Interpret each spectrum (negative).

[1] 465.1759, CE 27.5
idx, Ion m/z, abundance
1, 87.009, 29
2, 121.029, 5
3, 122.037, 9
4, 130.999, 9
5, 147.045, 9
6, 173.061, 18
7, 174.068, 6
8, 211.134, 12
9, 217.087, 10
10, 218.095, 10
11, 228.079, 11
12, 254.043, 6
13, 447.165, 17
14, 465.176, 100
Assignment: C23H29O10-; most likely C23H30O10 as [M-H]-. No structure assigned.
Peak formulas, by exact mass: 465.176 = precursor; 447.165 = C23H27O9- (loss of H2O); 254.043 = C11H10O7-•; 228.079 = C14H12O3-•; 218.095 = C13H14O3-•; 217.087 = C13H13O3-; 211.134 = C12H19O3-; 174.068 = C11H10O2-•; 173.061 = C11H9O2-; 147.045 = C9H7O2-; 130.999 = C4H3O5-; 122.037 = C7H6O2-•; 121.029 = C7H5O2-; 87.009 = C3H3O3-

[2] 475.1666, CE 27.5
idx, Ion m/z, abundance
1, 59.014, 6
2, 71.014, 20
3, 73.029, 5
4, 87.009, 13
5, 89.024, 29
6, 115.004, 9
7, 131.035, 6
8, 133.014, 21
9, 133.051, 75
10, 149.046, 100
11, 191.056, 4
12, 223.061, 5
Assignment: Low-mass fragments fit 115.004 C4H3O4-, 89.024 C3H5O3-, 87.009 C3H3O3-, 71.014 C3H3O2-, 59.014 C2H3O2-. Often a marker: 89.024 (lactate); isomers are possible. Formula: undetermined. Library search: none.

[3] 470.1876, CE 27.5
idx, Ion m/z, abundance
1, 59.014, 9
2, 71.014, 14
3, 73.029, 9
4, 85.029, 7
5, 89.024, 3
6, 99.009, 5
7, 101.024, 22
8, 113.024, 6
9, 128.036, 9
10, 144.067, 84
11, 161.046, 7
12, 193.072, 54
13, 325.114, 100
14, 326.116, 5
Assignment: Tentative composition C18H32NO13-.
Peak formulas, by exact mass: 325.114 = C12H21O10-; 193.072 = C7H13O6-; 161.046 = C6H9O5-; 144.067 = C6H10NO3-; 128.036 = C5H6NO3-; 113.024 = C5H5O3-; 101.024 = C4H5O3-; 99.009 = C4H3O3-; 85.029 = C4H5O2-; 73.029 = C3H5O2-; 71.014 = C3H3O2-; 59.014 = C2H3O2-

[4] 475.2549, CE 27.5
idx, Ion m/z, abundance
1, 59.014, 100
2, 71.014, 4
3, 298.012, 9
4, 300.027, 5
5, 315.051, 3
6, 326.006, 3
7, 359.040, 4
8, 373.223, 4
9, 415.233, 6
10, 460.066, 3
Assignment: Tentative composition C23H39O10-.
Peak formulas, by exact mass: 373.223 = C19H33O7-; 59.014 = C2H3O2-

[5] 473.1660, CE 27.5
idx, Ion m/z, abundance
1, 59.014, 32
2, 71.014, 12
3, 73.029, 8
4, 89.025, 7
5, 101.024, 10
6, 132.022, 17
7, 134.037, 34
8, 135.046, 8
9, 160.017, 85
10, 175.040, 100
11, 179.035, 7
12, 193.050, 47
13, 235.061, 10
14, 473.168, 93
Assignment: Tentatively 6-Feruloylglucose 2,3,4-trihydroxy-3-methylbutylglycoside, COc1cc(C=CC(=O)OCC2OC(OCC(O)C(C)(O)CO)C(O)C(O)C2O)ccc1O or a related isomer (C21H30O12, [M-H]-). Likely class: Fatty Acyls.
Peak formulas, by exact mass: 473.168 = precursor; 235.061 = C12H11O5-; 193.050 = C10H9O4-; 179.035 = C9H7O4-; 175.040 = C10H7O3-; 135.046 = C8H7O2-; 134.037 = C8H6O2-•; 101.024 = C4H5O3-; 89.025 = C3H5O3-; 73.029 = C3H5O2-; 71.014 = C3H3O2-; 59.014 = C2H3O2-
Ranked candidates for C21H30O12 [M-H]-: 6-Feruloylglucose 2,3,4-trihydroxy-3-methylbutylglycoside, COc1cc(C=CC(=O)OCC2OC(OCC(O)C(C)(O)CO)C(O)C(O)C2O)ccc1O, p=7%; COc1cc(C=CC(=O)OCC2OC(OCC(C)(O)C(O)CO)C(O)C(O)C2O)ccc1O (in silico), p=3%; something else, p=90%

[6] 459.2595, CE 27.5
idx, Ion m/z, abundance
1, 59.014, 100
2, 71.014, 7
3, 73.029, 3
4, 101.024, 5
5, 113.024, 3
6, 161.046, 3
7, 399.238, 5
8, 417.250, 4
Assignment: C23H39O9-; most likely C23H40O9 as [M-H]-. No structure assigned.
Peak formulas, by exact mass: 417.250 = C21H37O8- (loss of C2H2O); 399.238 = C21H35O7- (loss of C2H4O2); 101.024 = C4H5O3-; 71.014 = C3H3O2-; 59.014 = C2H3O2-

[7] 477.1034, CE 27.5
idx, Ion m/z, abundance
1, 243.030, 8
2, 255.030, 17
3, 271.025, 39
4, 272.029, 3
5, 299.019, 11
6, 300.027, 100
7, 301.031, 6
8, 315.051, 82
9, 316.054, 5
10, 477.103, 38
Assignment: Tentatively Neochilenin, COc1c(-c2ccc(OC3OC(CO)C(O)C(O)C3O)c(O)c2)oc2cc(O)cc(O)c2c1=O or a related isomer (C22H22O12, [M-H]-). Likely class: Flavonoids.
Peak formulas, by exact mass: 477.103 = precursor; 315.051 = C16H11O7-; 300.027 = C15H8O7-•; 243.030 = C13H7O5-

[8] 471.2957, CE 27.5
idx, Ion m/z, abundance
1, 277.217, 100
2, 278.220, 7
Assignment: C25H43O8-; most likely C25H44O8 as [M-H]-. No structure assigned.
Peak formulas, by exact mass: 277.217 = C18H29O2-

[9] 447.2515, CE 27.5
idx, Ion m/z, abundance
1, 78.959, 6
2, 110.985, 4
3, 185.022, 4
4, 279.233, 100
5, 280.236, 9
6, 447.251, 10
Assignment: Tentatively CCCCCC=CCC=CCCCCCCCC(=O)OCC(O)COP(=O)(O)OC or a related isomer (C22H41O7P, [M-H]-). Likely class: Glycerophospholipids.
Peak formulas, by exact mass: 447.251 = precursor; 279.233 = C18H31O2-; 110.985 = CH4O4P-; 78.959 = O3P-
Ranked candidates for C22H41O7P [M-H]-: CCCCCC=CCC=CCCCCCCCC(=O)OCC(O)COP(=O)(O)OC, p=56%; CCCCCC=CCC=CCCCCCCCC(=O)OC(CO)COP(=O)(O)OC (in silico), p=6%; something else, p=38%

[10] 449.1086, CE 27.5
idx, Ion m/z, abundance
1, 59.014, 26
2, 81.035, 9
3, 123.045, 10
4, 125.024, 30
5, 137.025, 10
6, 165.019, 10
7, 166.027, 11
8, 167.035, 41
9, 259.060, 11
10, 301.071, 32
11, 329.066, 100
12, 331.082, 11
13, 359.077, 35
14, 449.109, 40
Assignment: Likely O=C1c2c(cc(O)c(C3OC(CO)C(O)C(O)C3O)c2O)OC(c2ccc(O)cc2)C1O or a close isomer (C21H22O11, [M-H]-). Likely class: Flavonoids.
Peak formulas, by exact mass: 449.109 = precursor; 359.077 = C18H15O8- (loss of C3H6O3); 331.082 = C17H15O7-; 329.066 = C17H13O7-; 301.071 = C16H13O6-; 167.035 = C8H7O4-; 166.027 = C8H6O4-•; 165.019 = C8H5O4-; 137.025 = C7H5O3-; 125.024 = C6H5O3-; 123.045 = C7H7O2-; 81.035 = C5H5O-; 59.014 = C2H3O2-
Ranked candidates for C21H22O11 [M-H]-: O=C1c2c(cc(O)c(C3OC(CO)C(O)C(O)C3O)c2O)OC(c2ccc(O)cc2)C1O, p=8%; O=C1c2c(O)cc(O)c(C3OC(CO)C(O)C(O)C3O)c2OC(c2ccc(O)cc2)C1O, p=5%; something else, p=87%

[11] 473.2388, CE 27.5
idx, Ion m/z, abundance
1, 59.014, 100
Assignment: Tentative composition C23H37O10-.
Peak formulas, by exact mass: 59.014 = C2H3O2-

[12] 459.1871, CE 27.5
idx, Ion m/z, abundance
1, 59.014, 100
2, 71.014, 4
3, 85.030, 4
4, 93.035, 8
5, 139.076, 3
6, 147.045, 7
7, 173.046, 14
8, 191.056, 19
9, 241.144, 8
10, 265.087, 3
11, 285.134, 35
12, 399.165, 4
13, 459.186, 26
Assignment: C21H31O11-; most likely C21H32O11 as [M-H]-. No structure assigned.
Peak formulas, by exact mass: 459.186 = precursor; 285.134 = C14H21O6-; 241.144 = C13H21O4-; 191.056 = C7H11O6-; 173.046 = C7H9O5-; 147.045 = C9H7O2-; 93.035 = C6H5O-; 71.014 = C3H3O2-; 59.014 = C2H3O2-

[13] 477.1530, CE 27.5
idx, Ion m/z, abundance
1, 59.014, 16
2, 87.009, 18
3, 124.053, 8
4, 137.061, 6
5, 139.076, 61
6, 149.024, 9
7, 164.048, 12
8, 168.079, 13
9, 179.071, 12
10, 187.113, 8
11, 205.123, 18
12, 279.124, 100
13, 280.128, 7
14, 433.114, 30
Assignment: Low-mass fragments fit 87.009 C3H3O3-, 59.014 C2H3O2-. Ranked ion formulas (unconfirmed): C22H25N2O10- (100% of fragment height). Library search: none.

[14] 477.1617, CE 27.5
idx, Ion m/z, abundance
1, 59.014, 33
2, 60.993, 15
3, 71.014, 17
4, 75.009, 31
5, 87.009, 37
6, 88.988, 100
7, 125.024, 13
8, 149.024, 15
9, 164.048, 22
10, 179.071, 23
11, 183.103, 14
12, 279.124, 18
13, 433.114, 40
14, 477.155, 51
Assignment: Low-mass fragments fit 125.024 C6H5O3-, 87.009 C3H3O3-, 75.009 C2H3O3-, 71.014 C3H3O2-, 59.014 C2H3O2-. Formula: undetermined. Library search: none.

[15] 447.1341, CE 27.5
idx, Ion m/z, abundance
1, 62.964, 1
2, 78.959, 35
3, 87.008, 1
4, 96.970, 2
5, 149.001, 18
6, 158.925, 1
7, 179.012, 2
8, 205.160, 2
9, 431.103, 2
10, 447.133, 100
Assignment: Tentative composition C19H29O8P2-.
Peak formulas, by exact mass: 447.133 = precursor; 431.103 = C18H25O8P2- (loss of CH4); 205.160 = C14H21O-; 179.012 = C5H8O5P-; 149.001 = C4H6O4P-; 96.970 = H2O4P-; 87.008 = C3H3O3-; 78.959 = O3P-
Ranked candidates for C19H30O8P2 [M-H]-: CC(C)(C)c1ccc(OP2(=O)OCC3(COP(=O)(O)OC3)CO2)c(C(C)(C)C)c1, p=47%; something else, p=53%

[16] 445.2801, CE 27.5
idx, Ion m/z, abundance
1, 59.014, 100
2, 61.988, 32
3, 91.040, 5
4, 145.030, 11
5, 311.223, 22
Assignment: Tentative composition C23H41O8-.
Peak formulas, by exact mass: 311.223 = C18H31O4-; 145.030 = C9H5O2-; 91.040 = C3H7O3-; 59.014 = C2H3O2-

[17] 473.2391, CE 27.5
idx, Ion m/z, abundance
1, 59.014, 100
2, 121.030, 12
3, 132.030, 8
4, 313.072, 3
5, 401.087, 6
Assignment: Tentative composition C23H37O10-.
Peak formulas, by exact mass: 121.030 = C7H5O2-; 59.014 = C2H3O2-

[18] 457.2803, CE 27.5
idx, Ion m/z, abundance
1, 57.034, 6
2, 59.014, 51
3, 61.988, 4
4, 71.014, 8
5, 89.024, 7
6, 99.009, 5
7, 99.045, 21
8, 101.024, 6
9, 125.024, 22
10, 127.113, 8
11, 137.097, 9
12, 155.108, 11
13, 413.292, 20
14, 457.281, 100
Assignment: Tentative composition C24H41O8-.
Peak formulas, by exact mass: 457.281 = precursor; 413.292 = C23H41O6- (loss of CO2); 155.108 = C9H15O2-; 137.097 = C9H13O-; 127.113 = C8H15O-; 125.024 = C6H5O3-; 101.024 = C4H5O3-; 99.045 = C5H7O2-; 99.009 = C4H3O3-; 89.024 = C3H5O3-; 71.014 = C3H3O2-; 59.014 = C2H3O2-; 57.034 = C3H5O-

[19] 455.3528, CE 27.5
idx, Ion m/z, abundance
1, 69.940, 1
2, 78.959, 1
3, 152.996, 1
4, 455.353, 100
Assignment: Tentative composition C30H47O3-.

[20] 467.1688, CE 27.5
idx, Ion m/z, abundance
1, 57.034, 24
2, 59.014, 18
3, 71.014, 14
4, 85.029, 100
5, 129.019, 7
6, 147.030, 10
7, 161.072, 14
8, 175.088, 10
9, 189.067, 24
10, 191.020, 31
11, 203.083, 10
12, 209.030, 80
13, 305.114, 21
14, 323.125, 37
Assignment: Low-mass fragments fit 129.019 C5H5O4-, 85.029 C4H5O2-, 71.014 C3H3O2-, 59.014 C2H3O2-, 57.034 C3H5O-. Ranked ion formulas (unconfirmed): C21H27N2O10- (100% of fragment height). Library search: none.

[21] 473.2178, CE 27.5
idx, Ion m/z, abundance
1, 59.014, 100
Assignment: Tentative composition C26H33O8-.
Peak formulas, by exact mass: 59.014 = C2H3O2-
Ranked candidates for C24H30O6 [M+CH3COO]-: CC(=O)OCC(=O)C1(O)C(C)CC2C3CCC4=CC(=O)C=CC4(C)C3C(=O)CC21C, p=14%; something else, p=86%

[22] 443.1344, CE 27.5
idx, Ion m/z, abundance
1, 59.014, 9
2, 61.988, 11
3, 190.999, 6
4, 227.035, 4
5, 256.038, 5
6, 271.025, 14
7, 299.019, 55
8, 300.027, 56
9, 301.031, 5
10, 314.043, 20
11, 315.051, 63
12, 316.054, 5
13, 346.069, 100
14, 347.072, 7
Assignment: Tentative composition C23H23O9-.
Peak formulas, by exact mass: 346.069 = C17H14O8-•; 315.051 = C16H11O7-; 314.043 = C16H10O7-•; 300.027 = C15H8O7-•; 59.014 = C2H3O2-

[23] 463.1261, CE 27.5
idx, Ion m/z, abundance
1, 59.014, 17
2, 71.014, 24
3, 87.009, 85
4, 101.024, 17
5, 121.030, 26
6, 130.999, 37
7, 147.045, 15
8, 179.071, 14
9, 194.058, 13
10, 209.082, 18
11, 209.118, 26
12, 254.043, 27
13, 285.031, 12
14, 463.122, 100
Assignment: Ranked ion formulas (unconfirmed): C22H23O11- (92% of fragment height); C23H19N4O7- (96% of fragment height). If right, neutral C22H24O11, [M-H]-. Assuming C22H23O11-: peaks explained: 209.118 C12H17O3-, 209.082 C11H13O4-, 179.071 C10H11O3-, 147.045 C9H7O2-, 130.999 C4H3O5-, 121.030 C7H5O2-, 101.024 C4H5O3-, 87.009 C3H3O3-, 71.014 C3H3O2-, 59.014 C2H3O2-. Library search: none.

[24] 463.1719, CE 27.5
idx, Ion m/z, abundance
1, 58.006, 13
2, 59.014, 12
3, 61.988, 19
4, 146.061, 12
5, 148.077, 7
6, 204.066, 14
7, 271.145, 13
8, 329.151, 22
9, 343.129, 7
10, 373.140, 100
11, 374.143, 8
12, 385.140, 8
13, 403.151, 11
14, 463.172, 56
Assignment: Tentative composition C22H27N2O9-.
Peak formulas, by exact mass: 463.172 = precursor; 403.151 = C20H23N2O7- (loss of C2H4O2); 373.140 = C19H21N2O6- (loss of C3H6O3); 343.129 = C18H19N2O5-; 329.151 = C18H21N2O4-; 271.145 = C16H19N2O2-; 204.066 = C11H10NO3-; 148.077 = C9H10NO-; 146.061 = C9H8NO-; 59.014 = C2H3O2-

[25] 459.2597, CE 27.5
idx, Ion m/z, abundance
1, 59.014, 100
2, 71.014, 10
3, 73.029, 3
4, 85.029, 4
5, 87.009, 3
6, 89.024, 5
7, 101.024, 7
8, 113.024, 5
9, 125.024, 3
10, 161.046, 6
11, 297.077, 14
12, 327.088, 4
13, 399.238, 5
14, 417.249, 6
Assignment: C23H39O9-; most likely C23H40O9 as [M-H]-. No structure assigned.
Peak formulas, by exact mass: 161.046 = C6H9O5-; 113.024 = C5H5O3-; 101.024 = C4H5O3-; 89.024 = C3H5O3-; 85.029 = C4H5O2-; 71.014 = C3H3O2-; 59.014 = C2H3O2-

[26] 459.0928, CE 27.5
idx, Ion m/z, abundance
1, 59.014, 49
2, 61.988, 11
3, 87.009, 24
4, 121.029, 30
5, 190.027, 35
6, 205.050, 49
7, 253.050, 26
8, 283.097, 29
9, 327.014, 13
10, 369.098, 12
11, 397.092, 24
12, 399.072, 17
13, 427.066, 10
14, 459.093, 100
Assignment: Tentative composition C22H19O11-.
Peak formulas, by exact mass: 459.093 = precursor; 399.072 = C20H15O9- (loss of C2H4O2); 397.092 = C21H17O8- (loss of CH2O3); 369.098 = C20H17O7- (loss of C2H2O4); 283.097 = C17H15O4-; 253.050 = C15H9O4-; 205.050 = C11H9O4-; 190.027 = C10H6O4-•; 121.029 = C7H5O2-; 87.009 = C3H3O3-; 59.014 = C2H3O2-

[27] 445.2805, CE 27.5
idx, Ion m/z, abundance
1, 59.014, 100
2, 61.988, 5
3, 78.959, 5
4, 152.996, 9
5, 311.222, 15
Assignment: Tentative composition C23H41O8-.
Peak formulas, by exact mass: 311.222 = C18H31O4-; 59.014 = C2H3O2-

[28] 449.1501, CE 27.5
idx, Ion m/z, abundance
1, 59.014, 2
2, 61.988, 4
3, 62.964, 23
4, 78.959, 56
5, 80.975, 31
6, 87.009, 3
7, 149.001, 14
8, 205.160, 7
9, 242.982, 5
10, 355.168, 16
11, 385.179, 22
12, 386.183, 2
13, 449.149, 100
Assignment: C19H31O8P2-; most likely C19H32O8P2 as [M-H]-. No structure assigned.
Peak formulas, by exact mass: 449.149 = precursor; 355.168 = C18H28O5P- (loss of CH3O3P); 242.982 = C5H9O7P2-; 205.160 = C14H21O-; 149.001 = C4H6O4P-; 87.009 = C3H3O3-; 80.975 = H2O3P-; 78.959 = O3P-

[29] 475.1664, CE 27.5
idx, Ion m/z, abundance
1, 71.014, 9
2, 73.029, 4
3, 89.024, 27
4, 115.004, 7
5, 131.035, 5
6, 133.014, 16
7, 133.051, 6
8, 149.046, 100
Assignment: Low-mass fragments fit 115.004 C4H3O4-, 89.024 C3H5O3-, 71.014 C3H3O2-. Often a marker: 89.024 (lactate); isomers are possible. Formula: undetermined. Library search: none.
